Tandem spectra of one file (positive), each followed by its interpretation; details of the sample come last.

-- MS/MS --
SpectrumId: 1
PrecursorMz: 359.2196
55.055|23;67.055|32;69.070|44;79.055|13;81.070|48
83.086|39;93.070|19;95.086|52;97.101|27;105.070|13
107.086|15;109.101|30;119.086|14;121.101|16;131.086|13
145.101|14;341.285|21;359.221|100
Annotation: Tentative composition C20H32NaO4+. (p = 0.80). It comes off at 7.0 min.
Peaks:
m/z 55.055 C4H7+
m/z 67.055 C5H7+
m/z 69.070 C5H9+
m/z 79.055 C6H7+
m/z 81.070 C6H9+
m/z 83.086 C6H11+
m/z 93.070 C7H9+
m/z 95.086 C7H11+
m/z 97.101 C7H13+
m/z 105.070 C8H9+
m/z 107.086 C8H11+
m/z 109.101 C8H13+
m/z 119.086 C9H11+
m/z 131.086 C10H11+
m/z 145.101 C11H13+
m/z 359.221 precursor

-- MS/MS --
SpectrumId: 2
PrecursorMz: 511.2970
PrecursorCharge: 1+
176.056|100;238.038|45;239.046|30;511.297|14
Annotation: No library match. Tentative formulas, best first: C28H44N2NaO3S+, score 0.09. It comes off at 7.1 min.

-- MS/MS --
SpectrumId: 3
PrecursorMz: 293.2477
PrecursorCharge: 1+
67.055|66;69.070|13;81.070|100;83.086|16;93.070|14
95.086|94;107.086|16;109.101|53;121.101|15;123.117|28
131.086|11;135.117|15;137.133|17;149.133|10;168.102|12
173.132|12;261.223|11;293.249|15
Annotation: A weak lead: FA 18:3 methyl ester, C19H32O2, [M+H]+. (p = 0.59). It comes off at 7.1 min.
Peaks:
m/z 67.055 C5H7+
m/z 69.070 C5H9+
m/z 81.070 C6H9+
m/z 83.086 C6H11+
m/z 93.070 C7H9+
m/z 95.086 C7H11+
m/z 107.086 C8H11+
m/z 109.101 C8H13+
m/z 123.117 C9H15+
m/z 131.086 C10H11+
m/z 137.133 C10H17+
m/z 149.133 C11H17+
m/z 293.249 precursor

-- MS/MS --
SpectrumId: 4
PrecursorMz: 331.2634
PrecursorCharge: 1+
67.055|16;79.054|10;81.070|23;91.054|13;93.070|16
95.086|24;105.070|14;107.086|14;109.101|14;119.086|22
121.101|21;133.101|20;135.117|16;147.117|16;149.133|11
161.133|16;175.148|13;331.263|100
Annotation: A weak lead: FA 22:4;O, C22H36O3, [M+H-H2O]+. (p = 0.84). It comes off at 7.1 min.
Peaks:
m/z 67.055 C5H7+
m/z 79.054 C6H7+
m/z 81.070 C6H9+
m/z 91.054 C7H7+
m/z 93.070 C7H9+
m/z 95.086 C7H11+
m/z 105.070 C8H9+
m/z 107.086 C8H11+
m/z 109.101 C8H13+
m/z 119.086 C9H11+
m/z 149.133 C11H17+
m/z 161.133 C12H17+
m/z 175.148 C13H19+
m/z 331.263 precursor

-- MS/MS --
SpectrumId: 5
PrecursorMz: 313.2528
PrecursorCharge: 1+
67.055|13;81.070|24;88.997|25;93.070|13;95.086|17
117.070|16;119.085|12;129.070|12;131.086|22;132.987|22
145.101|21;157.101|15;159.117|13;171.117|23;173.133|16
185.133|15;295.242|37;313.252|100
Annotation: Likely the lipid FA 22:5 (C22H34O2, [M+H-H2O]+). (p = 0.77). It comes off at 7.1 min.
Peaks:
m/z 67.055 C5H7+
m/z 81.070 C6H9+
m/z 93.070 C7H9+
m/z 95.086 C7H11+
m/z 117.070 C9H9+
m/z 119.085 C9H11+
m/z 129.070 C10H9+
m/z 131.086 C10H11+
m/z 145.101 C11H13+
m/z 157.101 C12H13+
m/z 159.117 C12H15+
m/z 171.117 C13H15+
m/z 173.133 C13H17+
m/z 185.133 C14H17+
m/z 295.242 C22H31+ loss of H2O
m/z 313.252 precursor

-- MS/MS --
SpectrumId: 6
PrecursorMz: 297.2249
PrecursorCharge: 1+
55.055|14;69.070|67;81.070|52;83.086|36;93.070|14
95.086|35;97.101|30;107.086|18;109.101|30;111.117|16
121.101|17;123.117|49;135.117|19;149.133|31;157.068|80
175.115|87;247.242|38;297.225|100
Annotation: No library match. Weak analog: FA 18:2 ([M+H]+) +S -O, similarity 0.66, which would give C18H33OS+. Tentative formulas, best first: C18H33OS+, score 0.40. By mass alone: 149.133 C11H17+, 123.117 C9H15+, 111.117 C8H15+, 109.101 C8H13+, 107.086 C8H11+, 97.101 C7H13+, 95.086 C7H11+, 93.070 C7H9+, 83.086 C6H11+, 81.070 C6H9+, 69.070 C5H9+, 55.055 C4H7+. It comes off at 7.1 min.

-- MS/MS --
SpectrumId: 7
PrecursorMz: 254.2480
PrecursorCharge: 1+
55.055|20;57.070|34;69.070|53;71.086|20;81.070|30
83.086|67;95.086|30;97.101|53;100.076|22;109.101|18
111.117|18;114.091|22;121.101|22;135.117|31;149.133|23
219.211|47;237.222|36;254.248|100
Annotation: Likely formula C16H31NO ([M+H]+, ion C16H32NO+). Class: Fatty Acyls. (p = 0.75). It comes off at 7.1 min.
Peaks:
m/z 55.055 C4H7+
m/z 57.070 C4H9+
m/z 69.070 C5H9+
m/z 71.086 C5H11+
m/z 81.070 C6H9+
m/z 83.086 C6H11+
m/z 95.086 C7H11+
m/z 97.101 C7H13+
m/z 100.076 C5H10NO+
m/z 109.101 C8H13+
m/z 111.117 C8H15+
m/z 114.091 C6H12NO+
m/z 219.211 C16H27+ loss of H2O + NH3
m/z 237.222 C16H29O+ loss of NH3
m/z 254.248 precursor

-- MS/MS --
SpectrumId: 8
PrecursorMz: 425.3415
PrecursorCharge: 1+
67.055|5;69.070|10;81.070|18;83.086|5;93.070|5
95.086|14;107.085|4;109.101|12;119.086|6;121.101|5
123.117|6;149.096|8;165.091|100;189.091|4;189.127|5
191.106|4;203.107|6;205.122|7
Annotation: [M+H]+ of C29H44O2; a weak lead is alpha-Tocotrienol, CC(C)=CCCC(C)=CCCC(C)=CCCC1(C)CCc2c(C)c(O)c(C)c(C)c2O1 or something close to it. Class: Prenol lipids. (p = 0.52). It comes off at 7.1 min.
Chance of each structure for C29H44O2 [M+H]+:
alpha-Tocotrienol, CC(C)=CCCC(C)=CCCC(C)=CCCC1(C)CCc2c(C)c(O)c(C)c(C)c2O1 (39%)
C=CC(=C(C)CCC=C(C)CCCC(C)C)C1(C)CCc2c(C)c(O)c(C)c(C)c2O1 (3%)
none of these (58%)
Peaks:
m/z 67.055 C5H7+
m/z 69.070 C5H9+
m/z 81.070 C6H9+
m/z 83.086 C6H11+
m/z 93.070 C7H9+
m/z 95.086 C7H11+
m/z 107.085 C8H11+
m/z 109.101 C8H13+
m/z 119.086 C9H11+
m/z 123.117 C9H15+
m/z 149.096 C10H13O+
m/z 165.091 C10H13O2+
m/z 189.091 C12H13O2+
m/z 189.127 C13H17O+
m/z 191.106 C12H15O2+
m/z 203.107 C13H15O2+
m/z 205.122 C13H17O2+

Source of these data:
Source given for the study: environmental samples
Mass spectrometer: Q Exactive
Preparation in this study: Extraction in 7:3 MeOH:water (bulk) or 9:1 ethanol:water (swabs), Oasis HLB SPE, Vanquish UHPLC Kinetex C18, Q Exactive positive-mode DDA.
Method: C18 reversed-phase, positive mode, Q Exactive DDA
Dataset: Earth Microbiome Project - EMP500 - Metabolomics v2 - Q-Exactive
